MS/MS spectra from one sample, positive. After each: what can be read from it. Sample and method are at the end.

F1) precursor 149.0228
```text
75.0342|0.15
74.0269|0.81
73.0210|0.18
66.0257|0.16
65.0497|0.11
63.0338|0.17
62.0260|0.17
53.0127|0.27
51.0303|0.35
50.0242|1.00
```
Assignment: Best ion formula, uncertain: C8H5O3+. Much of the strong signal is not assigned to this ion. It comes off at 2.1 min.

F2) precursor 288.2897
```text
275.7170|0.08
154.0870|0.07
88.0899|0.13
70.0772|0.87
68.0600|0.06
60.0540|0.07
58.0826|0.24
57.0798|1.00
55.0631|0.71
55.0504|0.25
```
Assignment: The ion is C17H38NO2+. This scan alone may not settle the call. Much of the strong signal is not assigned to this ion. It comes off at 2.1 min.

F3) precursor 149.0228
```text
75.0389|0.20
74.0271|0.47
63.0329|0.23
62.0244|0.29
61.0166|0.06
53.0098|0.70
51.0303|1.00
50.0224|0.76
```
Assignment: Best ion formula, uncertain: C8H5O3+. Much of the strong signal is not assigned to this ion. It comes off at 2.1 min.

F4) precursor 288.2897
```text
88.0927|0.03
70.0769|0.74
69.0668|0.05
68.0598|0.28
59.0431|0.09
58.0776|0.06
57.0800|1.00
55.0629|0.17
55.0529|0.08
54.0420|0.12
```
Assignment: Best ion formula, uncertain: C17H38NO2+. This scan alone may not settle the call. Much of the strong signal is not assigned to this ion. It comes off at 2.1 min.

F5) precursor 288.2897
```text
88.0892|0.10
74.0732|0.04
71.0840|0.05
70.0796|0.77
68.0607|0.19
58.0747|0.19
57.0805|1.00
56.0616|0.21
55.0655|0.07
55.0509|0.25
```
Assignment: The ion is C17H38NO2+. This scan alone may not settle the call. Much of the strong signal is not assigned to this ion. It comes off at 2.1 min.

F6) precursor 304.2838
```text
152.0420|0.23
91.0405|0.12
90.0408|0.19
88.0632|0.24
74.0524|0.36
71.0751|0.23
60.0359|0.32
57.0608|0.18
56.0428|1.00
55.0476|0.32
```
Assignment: Best ion formula, uncertain: C17H38NO3+. This ion alone may not settle the call. Much of the strong signal is not assigned to this ion. It comes off at 2.1 min.

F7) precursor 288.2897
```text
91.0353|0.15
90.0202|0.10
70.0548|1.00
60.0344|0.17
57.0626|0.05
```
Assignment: Best ion formula, uncertain: C17H38NO2+. Much of the strong signal is not assigned to this ion. It comes off at 2.1 min.

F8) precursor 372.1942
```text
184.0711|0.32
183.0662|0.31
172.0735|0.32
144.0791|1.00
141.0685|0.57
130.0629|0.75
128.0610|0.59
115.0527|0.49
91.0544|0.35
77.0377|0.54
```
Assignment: Low-mass fragments fit 91.0544 C7H7+. Ranked ion formulas (unconfirmed): C17H30N3O4S+ (95% of fragment height). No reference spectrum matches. It comes off at 2.2 min.

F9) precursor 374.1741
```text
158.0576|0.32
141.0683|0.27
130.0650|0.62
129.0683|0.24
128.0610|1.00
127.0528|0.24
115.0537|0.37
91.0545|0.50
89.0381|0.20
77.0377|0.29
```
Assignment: Low-mass fragments fit 130.0650 C9H8N+, 91.0545 C7H7+. No formula scored well. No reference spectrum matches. It comes off at 2.3 min.

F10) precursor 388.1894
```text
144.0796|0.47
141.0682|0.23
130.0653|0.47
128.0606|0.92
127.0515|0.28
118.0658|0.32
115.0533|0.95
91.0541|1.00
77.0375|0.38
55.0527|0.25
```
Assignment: Low-mass fragments fit 130.0653 C9H8N+, 91.0541 C7H7+, 55.0527 C4H7+. Ranked ion formulas (unconfirmed): C17H30N3O5S+ (95% of fragment height). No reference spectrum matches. It comes off at 2.3 min.

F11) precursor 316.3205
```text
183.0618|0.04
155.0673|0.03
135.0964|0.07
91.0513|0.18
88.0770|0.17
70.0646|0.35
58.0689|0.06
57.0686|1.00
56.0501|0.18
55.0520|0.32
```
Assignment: Tentatively 2-[2-hydroxyethyl(pentadecyl)amino]ethanol, CCCCCCCCCCCCCCCN(CCO)CCO or a related isomer (C19H41NO2, [M+H]+). Likely class: Organonitrogen compounds. (p = 0.54). It comes off at 2.3 min.
Annotated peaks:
  56.0501: C3H6N+
  57.0686: C4H9+
  70.0646: C4H8N+
  88.0770: C4H10NO+
Possible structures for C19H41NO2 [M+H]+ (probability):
  2-[2-hydroxyethyl(pentadecyl)amino]ethanol, CCCCCCCCCCCCCCCN(CCO)CCO: 0.54
  other: 0.46

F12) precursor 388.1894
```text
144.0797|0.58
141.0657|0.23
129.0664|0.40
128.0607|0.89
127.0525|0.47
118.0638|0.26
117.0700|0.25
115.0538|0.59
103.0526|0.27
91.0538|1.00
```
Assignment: Low-mass fragments fit 117.0700 C9H9+. Ranked ion formulas (unconfirmed): C17H30N3O5S+ (97% of fragment height). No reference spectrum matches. It comes off at 2.3 min.

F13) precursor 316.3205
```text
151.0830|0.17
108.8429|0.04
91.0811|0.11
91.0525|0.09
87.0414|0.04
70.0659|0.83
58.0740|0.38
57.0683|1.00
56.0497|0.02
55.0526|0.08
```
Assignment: Tentatively 2-[2-hydroxyethyl(pentadecyl)amino]ethanol, CCCCCCCCCCCCCCCN(CCO)CCO or a related isomer (C19H41NO2, [M+H]+). Likely class: Organonitrogen compounds. (p = 0.53). It comes off at 2.3 min.
Annotated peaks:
  55.0526: C4H7+
  57.0683: C4H9+
  70.0659: C4H8N+
Possible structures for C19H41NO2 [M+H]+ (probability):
  2-[2-hydroxyethyl(pentadecyl)amino]ethanol, CCCCCCCCCCCCCCCN(CCO)CCO: 0.53
  other: 0.47

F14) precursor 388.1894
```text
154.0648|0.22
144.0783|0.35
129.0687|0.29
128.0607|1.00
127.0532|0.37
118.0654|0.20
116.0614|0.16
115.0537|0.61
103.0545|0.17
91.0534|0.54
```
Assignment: Low-mass fragments fit 118.0654 C8H8N+, 103.0545 C8H7+. Ranked ion formulas (unconfirmed): C17H30N3O5S+ (100% of fragment height). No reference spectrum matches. It comes off at 2.3 min.

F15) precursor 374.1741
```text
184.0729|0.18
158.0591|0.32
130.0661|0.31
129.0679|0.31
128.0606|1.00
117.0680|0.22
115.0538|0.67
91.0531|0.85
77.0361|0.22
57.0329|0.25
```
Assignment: Low-mass fragments fit 57.0329 C3H5O+. No formula scored well. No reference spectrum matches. It comes off at 2.3 min.

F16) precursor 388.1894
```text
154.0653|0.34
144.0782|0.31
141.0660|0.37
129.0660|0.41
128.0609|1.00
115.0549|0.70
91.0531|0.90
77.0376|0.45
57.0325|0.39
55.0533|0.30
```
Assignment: Low-mass fragments fit 57.0325 C3H5O+, 55.0533 C4H7+. No formula scored well. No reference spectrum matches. It comes off at 2.3 min.

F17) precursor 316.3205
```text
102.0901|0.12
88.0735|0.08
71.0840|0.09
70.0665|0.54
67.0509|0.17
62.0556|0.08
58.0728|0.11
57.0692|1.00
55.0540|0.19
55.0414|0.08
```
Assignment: Tentatively 2-[2-hydroxyethyl(pentadecyl)amino]ethanol, CCCCCCCCCCCCCCCN(CCO)CCO or a related isomer (C19H41NO2, [M+H]+). Likely class: Organonitrogen compounds. (p = 0.54). It comes off at 2.3 min.
Annotated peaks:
  55.0540: C4H7+
  57.0692: C4H9+
  70.0665: C4H8N+
  71.0840: C5H11+
  102.0901: C5H12NO+
Possible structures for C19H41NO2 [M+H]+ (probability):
  2-[2-hydroxyethyl(pentadecyl)amino]ethanol, CCCCCCCCCCCCCCCN(CCO)CCO: 0.54
  other: 0.46

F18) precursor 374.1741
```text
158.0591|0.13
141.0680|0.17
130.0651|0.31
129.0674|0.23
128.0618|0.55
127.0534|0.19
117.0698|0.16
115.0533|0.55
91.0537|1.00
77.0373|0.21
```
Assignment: Low-mass fragments fit 130.0651 C9H8N+, 117.0698 C9H9+. No formula scored well. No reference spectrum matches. It comes off at 2.3 min.

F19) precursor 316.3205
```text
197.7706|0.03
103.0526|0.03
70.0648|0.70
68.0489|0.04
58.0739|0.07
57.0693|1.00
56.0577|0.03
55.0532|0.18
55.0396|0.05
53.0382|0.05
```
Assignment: Tentatively 2-[2-hydroxyethyl(pentadecyl)amino]ethanol, CCCCCCCCCCCCCCCN(CCO)CCO or a related isomer (C19H41NO2, [M+H]+). Likely class: Organonitrogen compounds. (p = 0.56). It comes off at 2.3 min.
Annotated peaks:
  53.0382: C4H5+
  55.0532: C4H7+
  57.0693: C4H9+
  68.0489: C4H6N+
  70.0648: C4H8N+
Possible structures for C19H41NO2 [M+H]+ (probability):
  2-[2-hydroxyethyl(pentadecyl)amino]ethanol, CCCCCCCCCCCCCCCN(CCO)CCO: 0.56
  other: 0.44

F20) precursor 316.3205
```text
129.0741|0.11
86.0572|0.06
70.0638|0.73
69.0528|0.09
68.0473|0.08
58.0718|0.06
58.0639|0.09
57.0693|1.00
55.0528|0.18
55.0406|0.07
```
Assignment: Tentatively 2-[2-hydroxyethyl(pentadecyl)amino]ethanol, CCCCCCCCCCCCCCCN(CCO)CCO or a related isomer (C19H41NO2, [M+H]+). Likely class: Organonitrogen compounds. (p = 0.55). It comes off at 2.3 min.
Annotated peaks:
  55.0528: C4H7+
  57.0693: C4H9+
  58.0639: C3H8N+
  70.0638: C4H8N+
Possible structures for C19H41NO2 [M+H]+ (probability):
  2-[2-hydroxyethyl(pentadecyl)amino]ethanol, CCCCCCCCCCCCCCCN(CCO)CCO: 0.55
  other: 0.45

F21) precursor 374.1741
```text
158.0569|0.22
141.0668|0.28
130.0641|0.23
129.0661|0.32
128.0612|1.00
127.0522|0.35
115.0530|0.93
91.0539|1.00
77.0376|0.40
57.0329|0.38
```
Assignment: Low-mass fragments fit 57.0329 C3H5O+. No formula scored well. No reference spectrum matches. It comes off at 2.3 min.

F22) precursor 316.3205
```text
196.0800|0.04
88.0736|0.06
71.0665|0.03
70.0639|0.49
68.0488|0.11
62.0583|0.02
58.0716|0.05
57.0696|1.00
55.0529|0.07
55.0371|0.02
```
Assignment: Tentatively 2-[2-hydroxyethyl(pentadecyl)amino]ethanol, CCCCCCCCCCCCCCCN(CCO)CCO or a related isomer (C19H41NO2, [M+H]+). Likely class: Organonitrogen compounds. (p = 0.56). It comes off at 2.3 min.
Annotated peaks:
  55.0529: C4H7+
  57.0696: C4H9+
  68.0488: C4H6N+
  70.0639: C4H8N+
Possible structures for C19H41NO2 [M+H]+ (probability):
  2-[2-hydroxyethyl(pentadecyl)amino]ethanol, CCCCCCCCCCCCCCCN(CCO)CCO: 0.56
  other: 0.44

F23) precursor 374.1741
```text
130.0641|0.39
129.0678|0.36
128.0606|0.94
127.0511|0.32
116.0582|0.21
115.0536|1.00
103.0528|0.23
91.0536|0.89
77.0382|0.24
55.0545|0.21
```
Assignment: Low-mass fragments fit 55.0545 C4H7+. No formula scored well. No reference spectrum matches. It comes off at 2.3 min.

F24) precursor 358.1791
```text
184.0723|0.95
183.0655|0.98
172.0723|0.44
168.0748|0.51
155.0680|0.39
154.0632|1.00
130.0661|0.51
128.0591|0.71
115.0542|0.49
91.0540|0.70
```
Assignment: Low-mass fragments fit 115.0542 C9H7+. No formula scored well. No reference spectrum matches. It comes off at 2.3 min.

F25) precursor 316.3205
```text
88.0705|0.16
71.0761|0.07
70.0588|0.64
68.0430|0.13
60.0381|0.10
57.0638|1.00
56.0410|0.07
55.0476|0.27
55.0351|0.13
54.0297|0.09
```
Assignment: The ion is C19H42NO2+. This scan alone may not settle the call. Much of the strong signal is not assigned to this ion. It comes off at 2.4 min.

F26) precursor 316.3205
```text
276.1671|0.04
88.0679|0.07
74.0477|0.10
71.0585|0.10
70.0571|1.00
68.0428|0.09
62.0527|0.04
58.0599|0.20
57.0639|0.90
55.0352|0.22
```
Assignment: The ion is C19H42NO2+. This scan alone may not settle the call. Much of the strong signal is not assigned to this ion. It comes off at 2.4 min.

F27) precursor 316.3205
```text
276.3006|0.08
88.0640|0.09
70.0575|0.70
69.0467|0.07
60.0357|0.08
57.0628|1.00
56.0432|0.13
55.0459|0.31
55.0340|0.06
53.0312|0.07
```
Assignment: The ion is C19H42NO2+. This scan alone may not settle the call. Much of the strong signal is not assigned to this ion. It comes off at 2.4 min.

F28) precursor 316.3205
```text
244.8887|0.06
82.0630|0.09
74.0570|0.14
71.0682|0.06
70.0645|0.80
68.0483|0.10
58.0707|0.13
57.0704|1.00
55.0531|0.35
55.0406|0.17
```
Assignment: Tentatively 2-[2-hydroxyethyl(pentadecyl)amino]ethanol, CCCCCCCCCCCCCCCN(CCO)CCO or a related isomer (C19H41NO2, [M+H]+). Likely class: Organonitrogen compounds. (p = 0.55). It comes off at 2.4 min.
Annotated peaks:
  55.0531: C4H7+
  57.0704: C4H9+
  68.0483: C4H6N+
  70.0645: C4H8N+
Possible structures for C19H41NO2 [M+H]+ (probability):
  2-[2-hydroxyethyl(pentadecyl)amino]ethanol, CCCCCCCCCCCCCCCN(CCO)CCO: 0.55
  other: 0.45

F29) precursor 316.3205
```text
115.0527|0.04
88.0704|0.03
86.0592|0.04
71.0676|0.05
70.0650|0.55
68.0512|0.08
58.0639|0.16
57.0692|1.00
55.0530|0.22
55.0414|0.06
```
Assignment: Tentatively 2-[2-hydroxyethyl(pentadecyl)amino]ethanol, CCCCCCCCCCCCCCCN(CCO)CCO or a related isomer (C19H41NO2, [M+H]+). Likely class: Organonitrogen compounds. (p = 0.55). It comes off at 2.4 min.
Annotated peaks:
  55.0530: C4H7+
  57.0692: C4H9+
  58.0639: C3H8N+
  70.0650: C4H8N+
  86.0592: C4H8NO+
Possible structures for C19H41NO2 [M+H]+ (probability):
  2-[2-hydroxyethyl(pentadecyl)amino]ethanol, CCCCCCCCCCCCCCCN(CCO)CCO: 0.55
  other: 0.45

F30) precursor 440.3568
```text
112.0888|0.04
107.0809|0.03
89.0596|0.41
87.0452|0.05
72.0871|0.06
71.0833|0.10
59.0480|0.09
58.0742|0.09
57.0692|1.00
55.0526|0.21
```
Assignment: Ion C22H50NO7+, likely [M+NH4]+ of C22H46O7; structure open. Likely class: Organooxygen compounds. (p = 0.83). It comes off at 2.4 min.
Annotated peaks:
  55.0526: C4H7+
  57.0692: C4H9+
  59.0480: C3H7O+
  87.0452: C4H7O2+
  89.0596: C4H9O2+
Possible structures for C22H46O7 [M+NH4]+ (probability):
  CCCCCCCCCCOCCOCCOCCOCCOCCOCCO: 0.50
  other: 0.50

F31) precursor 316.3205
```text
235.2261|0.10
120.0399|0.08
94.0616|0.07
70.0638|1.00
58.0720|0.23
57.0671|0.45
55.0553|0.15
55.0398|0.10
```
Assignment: The ion is C19H42NO2+. Likely class: Fatty Acyls. This scan alone may not settle the call. (p = 0.92). It comes off at 2.4 min.
Annotated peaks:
  55.0553: C4H7+

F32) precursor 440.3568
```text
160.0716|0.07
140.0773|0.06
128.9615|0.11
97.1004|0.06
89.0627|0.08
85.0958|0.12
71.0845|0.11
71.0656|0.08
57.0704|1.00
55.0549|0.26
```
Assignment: Ion C22H50NO7+, likely [M+NH4]+ of C22H46O7; structure open. Likely class: Organooxygen compounds. This scan alone may not settle the call. (p = 0.90). It comes off at 2.4 min.
Annotated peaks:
  55.0549: C4H7+
  57.0704: C4H9+
  71.0845: C5H11+
  97.1004: C7H13+
Possible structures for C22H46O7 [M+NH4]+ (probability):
  CCCCCCCCCCOCCOCCOCCOCCOCCOCCO: 0.47
  CC(C)CCCCCCCOCCOCCOCCOCCOCCOCCO: 0.04
  other: 0.49

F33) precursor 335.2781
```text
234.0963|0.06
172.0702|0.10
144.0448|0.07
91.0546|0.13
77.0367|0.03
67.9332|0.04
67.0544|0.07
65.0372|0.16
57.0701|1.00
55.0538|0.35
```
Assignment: Ion C18H39O5+, likely [M+H]+ of C18H38O5; structure open. Likely class: Organooxygen compounds. This scan alone may not settle the call. (p = 0.92). It comes off at 2.4 min.
Annotated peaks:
  55.0538: C4H7+
  57.0701: C4H9+
  65.0372: C5H5+
  67.0544: C5H7+
  91.0546: C7H7+
Possible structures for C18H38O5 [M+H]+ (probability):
  2-[2-[2-(2-decoxyethoxy)ethoxy]ethoxy]ethanol, CCCCCCCCCCOCCOCCOCCOCCO: 0.42
  2-[2-[2-[2-(3-methylnonoxy)ethoxy]ethoxy]ethoxy]ethanol, CCCCCCC(C)CCOCCOCCOCCOCCO: 0.05
  other: 0.53

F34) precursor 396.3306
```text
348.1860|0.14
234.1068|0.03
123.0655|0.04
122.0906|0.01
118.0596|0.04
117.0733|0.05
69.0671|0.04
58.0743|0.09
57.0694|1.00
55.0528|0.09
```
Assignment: Ion C20H46NO6+, likely [M+NH4]+ of C20H42O6; structure open. This scan alone may not settle the call. (p = 0.71). It comes off at 2.4 min.
Annotated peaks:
  55.0528: C4H7+
  57.0694: C4H9+
Possible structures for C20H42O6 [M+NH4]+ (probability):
  2-[2-[2-[2-(2-decoxyethoxy)ethoxy]ethoxy]ethoxy]ethanol, CCCCCCCCCCOCCOCCOCCOCCOCCO: 0.27
  2-[2-[12-[2-(2-hydroxyethoxy)ethoxy]dodecoxy]ethoxy]ethanol, OCCOCCOCCCCCCCCCCCCOCCOCCO: 0.06
  other: 0.67

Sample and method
Organism: Antarctic bacteria
Mass spectrometer: Agilent QTOF
Study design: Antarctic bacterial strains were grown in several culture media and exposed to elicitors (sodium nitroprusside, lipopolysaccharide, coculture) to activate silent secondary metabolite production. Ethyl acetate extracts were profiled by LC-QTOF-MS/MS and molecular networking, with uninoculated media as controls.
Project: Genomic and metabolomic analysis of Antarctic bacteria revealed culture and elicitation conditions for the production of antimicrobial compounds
